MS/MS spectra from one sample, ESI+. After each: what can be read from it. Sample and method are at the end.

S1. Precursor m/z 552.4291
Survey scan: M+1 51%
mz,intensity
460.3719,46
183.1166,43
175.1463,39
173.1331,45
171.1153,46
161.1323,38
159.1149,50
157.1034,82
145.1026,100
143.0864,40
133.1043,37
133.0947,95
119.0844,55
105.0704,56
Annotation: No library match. Formula: undetermined. Small ions: 105.0704 C8H9+. RT 321 s. CE 20.

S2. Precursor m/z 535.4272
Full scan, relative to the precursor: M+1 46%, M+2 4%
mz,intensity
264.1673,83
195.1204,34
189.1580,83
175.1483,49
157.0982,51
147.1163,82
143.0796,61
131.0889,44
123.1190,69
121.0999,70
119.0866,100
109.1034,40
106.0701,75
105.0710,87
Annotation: Best ion formula, uncertain: C40H55+. A better scan would help confirm this. Some main peaks are unassigned, so the spectrum may be mixed. RT 323 s. CE 20.

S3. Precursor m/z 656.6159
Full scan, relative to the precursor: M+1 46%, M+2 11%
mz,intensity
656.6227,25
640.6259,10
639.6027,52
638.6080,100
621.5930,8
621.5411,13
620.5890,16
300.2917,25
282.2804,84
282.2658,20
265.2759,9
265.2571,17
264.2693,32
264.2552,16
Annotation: Likely formula C40H81NO5 ([M+H]+, ion C40H82NO5+). Likely class: Sphingolipids. RT 321 s. CE 20.
Peaks:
  264.2693 C18H34N+
  282.2804 C18H36NO+
  300.2917 C18H38NO2+
  638.6080 C40H80NO4+ (loss of H2O)
  656.6227 C40H82NO5+ precursor

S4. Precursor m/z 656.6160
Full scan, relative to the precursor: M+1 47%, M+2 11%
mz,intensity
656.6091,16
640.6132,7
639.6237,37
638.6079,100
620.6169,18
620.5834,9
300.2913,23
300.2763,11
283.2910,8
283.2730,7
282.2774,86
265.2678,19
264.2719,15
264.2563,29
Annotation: Tentatively the lipid Cer 40:0;O4 (C40H81NO5, [M+H]+). RT 323 s. CE 20.
Peaks:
  282.2774 C18H36NO+
  300.2913 C18H38NO2+
  638.6079 C40H80NO4+ (loss of H2O)

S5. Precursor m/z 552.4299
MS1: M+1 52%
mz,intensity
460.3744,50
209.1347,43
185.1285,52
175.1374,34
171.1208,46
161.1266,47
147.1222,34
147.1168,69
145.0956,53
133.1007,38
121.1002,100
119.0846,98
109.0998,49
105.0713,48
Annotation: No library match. Formula: undetermined. Small ions: 145.0956 C6H13N2O2+. RT 323 s. CE 20.

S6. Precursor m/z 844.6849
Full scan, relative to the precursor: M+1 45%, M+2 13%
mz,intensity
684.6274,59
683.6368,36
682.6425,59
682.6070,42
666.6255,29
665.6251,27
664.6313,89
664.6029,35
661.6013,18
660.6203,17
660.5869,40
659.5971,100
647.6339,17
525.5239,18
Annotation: Best ion formula, uncertain: C48H94NO10+. RT 322 s. CE 20.
Peaks:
  525.5239 C34H69O3+
  647.6339 C43H83O3+
  664.6029 C45H78NO2+
  664.6313 C42H82NO4+
  665.6251 C46H81O2+
  666.6255 C45H80NO2+
  682.6070 C45H80NO3+
  682.6425 C46H84NO2+
  683.6368 C46H83O3+
  684.6274 C45H82NO3+

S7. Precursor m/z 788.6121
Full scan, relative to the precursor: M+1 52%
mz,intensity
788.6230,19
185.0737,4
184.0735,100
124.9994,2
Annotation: Likely formula C44H86NO8P ([M+H]+, ion C44H87NO8P+). Likely class: Glycerophospholipids. A better scan would help confirm this. RT 306 s. CE 20.
Peaks:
  184.0735 C5H15NO4P+
  788.6230 C44H87NO8P+ precursor

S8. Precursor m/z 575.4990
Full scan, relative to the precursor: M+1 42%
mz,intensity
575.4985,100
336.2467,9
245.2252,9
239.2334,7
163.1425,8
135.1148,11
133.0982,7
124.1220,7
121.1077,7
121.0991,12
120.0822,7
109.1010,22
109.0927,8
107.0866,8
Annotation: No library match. Formula: undetermined. Small ions: 163.1425 C7H19N2O2+, 107.0866 C8H11+. RT 307 s. CE 20.

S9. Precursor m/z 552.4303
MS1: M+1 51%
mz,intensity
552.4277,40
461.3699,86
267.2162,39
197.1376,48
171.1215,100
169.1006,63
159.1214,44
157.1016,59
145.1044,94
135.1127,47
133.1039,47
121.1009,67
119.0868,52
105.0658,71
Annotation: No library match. Formula: undetermined. Neutral losses: C3H9NO2 to 461.3699. Small ions: 157.1016 C12H13+. RT 318 s. CE 20.

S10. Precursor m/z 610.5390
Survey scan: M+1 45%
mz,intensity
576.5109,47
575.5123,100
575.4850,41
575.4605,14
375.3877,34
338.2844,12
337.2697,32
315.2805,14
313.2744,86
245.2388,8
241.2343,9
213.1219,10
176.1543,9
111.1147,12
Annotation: Ion formula C37H72NO5+; adduct and structure open. Some main peaks are unassigned, so the spectrum may be mixed. RT 310 s. CE 20.

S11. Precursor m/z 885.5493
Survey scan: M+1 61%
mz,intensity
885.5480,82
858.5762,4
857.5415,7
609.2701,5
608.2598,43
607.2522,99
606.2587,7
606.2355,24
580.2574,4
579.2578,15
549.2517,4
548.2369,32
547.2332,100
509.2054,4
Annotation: Likely formula C55H72N4O6 ([M+H]+, ion C55H73N4O6+). Likely class: Tetrapyrroles and derivatives. RT 309 s. CE 20.
Peaks:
  547.2332 C33H31N4O4+
  549.2517 C33H33N4O4+
  579.2578 C34H35N4O5+
  606.2587 C36H36N3O6+
  607.2522 C35H35N4O6+
  609.2701 C35H37N4O6+
  885.5480 C55H73N4O6+ precursor
Ranked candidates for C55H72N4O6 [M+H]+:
  30% C=CC1=C(C)C2=NC1=CC1=NC(=C(CC)C1=CO)C=c1[nH]c3c(c1C)C(=O)C(C(=O)OC)C=3C1=NC(=C2)C(C)C1CCC(=O)OCC=C(C)CCCC(C)CCCC(C)CCCC(C)C
  7% C=CC1=C(C)C2=NC1=CC1=NC(=CC3=NC4=C(C5=NC(=C2)C(C)C5CCC(=O)OCC=C(C)CCCC(C)CCCC(C)CCCC(C)C)C(O)(C(=O)OC)C(=O)C4=C3C)C(CC)=C1C
  4% C=CC1=C2C=C3N=C(C=c4[nH]c5c(c4C)C(=O)C(C(=O)OC)C=5C4=NC(=CC(=N2)C1=CO)C(C)C4CCC(=O)OCC=C(C)CCCC(C)CCCC(C)CCCC(C)C)C(CC)=C3C
  59% something else

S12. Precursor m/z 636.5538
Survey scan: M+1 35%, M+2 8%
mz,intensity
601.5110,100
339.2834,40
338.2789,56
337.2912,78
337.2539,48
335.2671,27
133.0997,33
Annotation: Best ion formula, uncertain: C39H74NO5+. RT 313 s. CE 20.
Peaks:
  133.0997 C10H13+
  337.2539 C24H33O+
  337.2912 C25H37+

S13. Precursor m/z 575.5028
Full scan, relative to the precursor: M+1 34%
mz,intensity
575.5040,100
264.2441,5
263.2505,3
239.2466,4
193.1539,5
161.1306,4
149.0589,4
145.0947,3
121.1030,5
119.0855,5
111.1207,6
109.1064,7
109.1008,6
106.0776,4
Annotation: Best ion formula, uncertain: C37H67O4+. A better scan would help confirm this. RT 309 s. CE 20.

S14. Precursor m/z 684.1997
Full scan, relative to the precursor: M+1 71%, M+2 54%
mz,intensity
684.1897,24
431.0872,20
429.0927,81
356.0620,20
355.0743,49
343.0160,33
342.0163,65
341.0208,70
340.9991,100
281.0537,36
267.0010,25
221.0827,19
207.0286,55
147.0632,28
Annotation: Likely siloxane background ion. A better scan would help confirm this. RT 324 s. CE 20.

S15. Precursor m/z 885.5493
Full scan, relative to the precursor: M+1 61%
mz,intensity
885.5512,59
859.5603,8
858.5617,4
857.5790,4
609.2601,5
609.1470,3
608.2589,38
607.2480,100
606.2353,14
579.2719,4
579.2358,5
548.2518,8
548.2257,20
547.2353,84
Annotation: Likely formula C55H72N4O6 ([M+H]+, ion C55H73N4O6+). Likely class: Tetrapyrroles and derivatives. RT 308 s. CE 20.
Peaks:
  547.2353 C33H31N4O4+
  548.2518 C34H34N3O4+
  579.2719 C37H39O6+
  885.5512 C55H73N4O6+ precursor
Ranked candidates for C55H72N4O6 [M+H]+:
  30% C=CC1=C(C)C2=NC1=CC1=NC(=C(CC)C1=CO)C=c1[nH]c3c(c1C)C(=O)C(C(=O)OC)C=3C1=NC(=C2)C(C)C1CCC(=O)OCC=C(C)CCCC(C)CCCC(C)CCCC(C)C
  7% C=CC1=C(C)C2=NC1=CC1=NC(=CC3=NC4=C(C5=NC(=C2)C(C)C5CCC(=O)OCC=C(C)CCCC(C)CCCC(C)CCCC(C)C)C(O)(C(=O)OC)C(=O)C4=C3C)C(CC)=C1C
  4% C=CC1=C2C=C3N=C(C=c4[nH]c5c(c4C)C(=O)C(C(=O)OC)C=5C4=NC(=CC(=N2)C1=CO)C(C)C4CCC(=O)OCC=C(C)CCCC(C)CCCC(C)CCCC(C)C)C(CC)=C3C
  59% something else

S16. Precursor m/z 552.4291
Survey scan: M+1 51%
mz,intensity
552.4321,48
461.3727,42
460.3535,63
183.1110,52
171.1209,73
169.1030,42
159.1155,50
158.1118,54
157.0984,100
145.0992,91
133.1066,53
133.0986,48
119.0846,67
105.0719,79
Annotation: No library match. Formula: undetermined. RT 322 s. CE 20.

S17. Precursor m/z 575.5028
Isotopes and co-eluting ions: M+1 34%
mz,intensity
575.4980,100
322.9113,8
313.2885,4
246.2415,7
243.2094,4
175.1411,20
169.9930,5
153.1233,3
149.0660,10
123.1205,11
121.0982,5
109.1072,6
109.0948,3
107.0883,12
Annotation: Best ion formula, uncertain: C37H67O4+. A better scan would help confirm this. RT 308 s. CE 20.

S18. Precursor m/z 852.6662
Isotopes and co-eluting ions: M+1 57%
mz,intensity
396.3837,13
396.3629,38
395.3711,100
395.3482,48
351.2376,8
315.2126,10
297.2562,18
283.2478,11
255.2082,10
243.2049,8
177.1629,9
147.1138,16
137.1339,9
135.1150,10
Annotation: Best ion formula, uncertain: C53H90NO7+. Likely class: Steroids and steroid derivatives. RT 321 s. CE 20.
Peaks:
  137.1339 C10H17+
  177.1629 C13H21+
  255.2082 C19H27+
  297.2562 C22H33+
  315.2126 C24H27+
  351.2376 C17H35O7+
  395.3482 C25H47O3+
  395.3711 C29H47+
  396.3629 C28H46N+
  396.3837 C25H50NO2+

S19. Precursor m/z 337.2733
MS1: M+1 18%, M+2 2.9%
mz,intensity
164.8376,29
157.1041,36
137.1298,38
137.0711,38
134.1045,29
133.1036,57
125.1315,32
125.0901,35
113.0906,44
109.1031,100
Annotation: Best ion formula, uncertain: C21H37O3+. May be an in-source fragment. Some main peaks are unassigned, so the spectrum may be mixed. RT 306 s. CE 20.

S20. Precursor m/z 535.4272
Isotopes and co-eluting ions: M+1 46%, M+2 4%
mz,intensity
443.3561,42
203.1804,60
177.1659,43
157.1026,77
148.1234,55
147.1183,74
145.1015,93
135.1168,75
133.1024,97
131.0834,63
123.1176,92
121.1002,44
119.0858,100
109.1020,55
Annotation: Best ion formula, uncertain: C40H55+. A better scan would help confirm this. RT 324 s. CE 20.

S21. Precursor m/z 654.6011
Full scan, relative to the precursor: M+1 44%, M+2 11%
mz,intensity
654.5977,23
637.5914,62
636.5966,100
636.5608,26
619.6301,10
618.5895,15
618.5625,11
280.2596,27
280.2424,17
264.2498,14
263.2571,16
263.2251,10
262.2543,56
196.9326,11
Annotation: Tentatively the lipid Cer 40:1;O4 (C40H79NO5, [M+H]+). RT 313 s. CE 20.
Peaks:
  262.2543 C18H32N+
  636.5966 C40H78NO4+ (loss of H2O)
  654.5977 C40H80NO5+ precursor

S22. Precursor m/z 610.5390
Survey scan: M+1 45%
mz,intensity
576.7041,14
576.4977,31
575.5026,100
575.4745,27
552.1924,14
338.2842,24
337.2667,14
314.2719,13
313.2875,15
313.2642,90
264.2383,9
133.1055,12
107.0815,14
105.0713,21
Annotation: Best ion formula, uncertain: C37H72NO5+. Likely class: Glycerolipids. RT 311 s. CE 20.
Peaks:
  105.0713 C8H9+
  313.2875 C23H37+
  314.2719 C18H36NO3+
  575.5026 C37H67O4+ (loss of H2O + NH3)
  576.4977 C36H66NO4+ (loss of CH6O)

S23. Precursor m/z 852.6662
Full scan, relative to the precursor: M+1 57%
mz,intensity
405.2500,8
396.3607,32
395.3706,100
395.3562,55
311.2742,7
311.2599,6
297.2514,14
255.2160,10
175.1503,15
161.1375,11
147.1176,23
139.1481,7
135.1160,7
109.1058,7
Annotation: Best ion formula, uncertain: C53H90NO7+. Likely class: Steroids and steroid derivatives. RT 322 s. CE 20.
Peaks:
  135.1160 C10H15+
  139.1481 C10H19+
  147.1176 C11H15+
  311.2599 C19H35O3+
  311.2742 C23H35+
  395.3706 C29H47+
  396.3607 C28H46N+

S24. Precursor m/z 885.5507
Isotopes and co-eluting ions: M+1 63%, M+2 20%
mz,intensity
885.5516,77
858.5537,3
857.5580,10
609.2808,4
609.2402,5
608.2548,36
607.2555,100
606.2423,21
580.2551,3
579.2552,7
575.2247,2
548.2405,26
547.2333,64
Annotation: Likely formula C55H72N4O6 ([M+H]+, ion C55H73N4O6+). Likely class: Tetrapyrroles and derivatives. RT 310 s. CE 20.
Peaks:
  547.2333 C33H31N4O4+
  548.2405 C35H34NO5+
  607.2555 C35H35N4O6+
  857.5580 C54H73N4O5+ (loss of CO)
  885.5516 C55H73N4O6+ precursor
Ranked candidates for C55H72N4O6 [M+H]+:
  30% C=CC1=C(C)C2=NC1=CC1=NC(=C(CC)C1=CO)C=c1[nH]c3c(c1C)C(=O)C(C(=O)OC)C=3C1=NC(=C2)C(C)C1CCC(=O)OCC=C(C)CCCC(C)CCCC(C)CCCC(C)C
  7% C=CC1=C(C)C2=NC1=CC1=NC(=CC3=NC4=C(C5=NC(=C2)C(C)C5CCC(=O)OCC=C(C)CCCC(C)CCCC(C)CCCC(C)C)C(O)(C(=O)OC)C(=O)C4=C3C)C(CC)=C1C
  4% C=CC1=C2C=C3N=C(C=c4[nH]c5c(c4C)C(=O)C(C(=O)OC)C=5C4=NC(=CC(=N2)C1=CO)C(C)C4CCC(=O)OCC=C(C)CCCC(C)CCCC(C)CCCC(C)C)C(CC)=C3C
  59% something else

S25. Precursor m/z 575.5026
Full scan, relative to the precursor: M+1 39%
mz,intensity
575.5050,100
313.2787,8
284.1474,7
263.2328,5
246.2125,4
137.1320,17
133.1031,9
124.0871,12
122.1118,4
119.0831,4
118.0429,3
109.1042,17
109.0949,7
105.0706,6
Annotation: Best ion formula, uncertain: C37H67O4+. A better scan would help confirm this. RT 306 s. CE 20.

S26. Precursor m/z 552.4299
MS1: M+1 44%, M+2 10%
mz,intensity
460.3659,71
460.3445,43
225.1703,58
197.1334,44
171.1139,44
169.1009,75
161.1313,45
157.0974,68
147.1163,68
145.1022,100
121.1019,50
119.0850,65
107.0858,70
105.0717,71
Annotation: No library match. Formula: undetermined. RT 320 s. CE 20.

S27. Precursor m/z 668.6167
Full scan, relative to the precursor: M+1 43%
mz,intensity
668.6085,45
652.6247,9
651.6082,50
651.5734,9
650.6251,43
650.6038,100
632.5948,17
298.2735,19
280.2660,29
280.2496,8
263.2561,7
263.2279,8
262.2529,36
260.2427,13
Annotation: Best ion formula, uncertain: C41H82NO5+. Likely class: Sphingolipids. RT 325 s. CE 20.
Peaks:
  262.2529 C18H32N+
  280.2660 C18H34NO+
  298.2735 C18H36NO2+
  632.5948 C41H78NO3+ (loss of 2 H2O)
  650.6038 C41H80NO4+ (loss of H2O)

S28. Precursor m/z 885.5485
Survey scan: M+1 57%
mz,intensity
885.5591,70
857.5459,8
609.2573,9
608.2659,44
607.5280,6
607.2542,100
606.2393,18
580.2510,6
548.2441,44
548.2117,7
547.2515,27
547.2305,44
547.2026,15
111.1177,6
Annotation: Likely formula C55H72N4O6 ([M+H]+, ion C55H73N4O6+). Likely class: Tetrapyrroles and derivatives. RT 312 s. CE 20.
Peaks:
  111.1177 C8H15+
  547.2026 C32H27N4O5+
  547.2305 C33H31N4O4+
  548.2117 C34H30NO6+
  548.2441 C35H34NO5+
  607.2542 C35H35N4O6+
  885.5591 C55H73N4O6+ precursor
Ranked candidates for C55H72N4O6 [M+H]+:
  30% C=CC1=C(C)C2=NC1=CC1=NC(=C(CC)C1=CO)C=c1[nH]c3c(c1C)C(=O)C(C(=O)OC)C=3C1=NC(=C2)C(C)C1CCC(=O)OCC=C(C)CCCC(C)CCCC(C)CCCC(C)C
  7% C=CC1=C(C)C2=NC1=CC1=NC(=CC3=NC4=C(C5=NC(=C2)C(C)C5CCC(=O)OCC=C(C)CCCC(C)CCCC(C)CCCC(C)C)C(O)(C(=O)OC)C(=O)C4=C3C)C(CC)=C1C
  4% C=CC1=C2C=C3N=C(C=c4[nH]c5c(c4C)C(=O)C(C(=O)OC)C=5C4=NC(=CC(=N2)C1=CO)C(C)C4CCC(=O)OCC=C(C)CCCC(C)CCCC(C)CCCC(C)C)C(CC)=C3C
  59% something else

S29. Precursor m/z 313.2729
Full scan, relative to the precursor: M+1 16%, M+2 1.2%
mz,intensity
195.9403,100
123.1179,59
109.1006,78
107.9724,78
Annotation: Ion formula C19H37O3+; adduct and structure open. A better scan would help confirm this. Some main peaks are unassigned, so the spectrum may be mixed. RT 307 s. CE 20.

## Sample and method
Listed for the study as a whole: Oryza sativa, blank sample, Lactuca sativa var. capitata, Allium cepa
Instrument: Waters Xevo G2 Q-Tof
Sample: tissue: leaf, stem; organism: Stevia rebaudiana; growth med: soil (promix and vermiculite)
Title: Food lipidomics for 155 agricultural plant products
